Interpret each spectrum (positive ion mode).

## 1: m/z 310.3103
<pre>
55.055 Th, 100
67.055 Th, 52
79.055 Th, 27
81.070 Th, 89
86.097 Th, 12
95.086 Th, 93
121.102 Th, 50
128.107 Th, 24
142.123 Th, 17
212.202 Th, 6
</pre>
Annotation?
Tentative composition C20H40NO+.
Peak assignments: m/z 55.055 C4H7+ | m/z 67.055 C5H7+ | m/z 79.055 C6H7+ | m/z 81.070 C6H9+ | m/z 86.097 C5H12N+ | m/z 95.086 C7H11+ | m/z 121.102 C9H13+ (loss of C11H27NO) | m/z 128.107 C7H14NO+ (loss of C13H26) | m/z 142.123 C8H16NO+ (loss of C12H24) | m/z 212.202 C13H26NO+ (loss of C7H14)

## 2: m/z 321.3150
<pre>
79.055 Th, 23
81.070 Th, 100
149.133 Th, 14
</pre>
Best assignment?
Composition C22H41O+; not identified further. This ion alone may not settle the call.
Peak assignments: m/z 79.055 C6H7+ | m/z 81.070 C6H9+ | m/z 149.133 C11H17+ (loss of C11H24O)

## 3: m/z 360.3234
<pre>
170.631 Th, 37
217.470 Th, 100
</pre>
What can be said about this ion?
Composition C22H43NNaO+; not identified further. This ion alone may not settle the call. Some main peaks are unassigned, so the spectrum may be mixed.
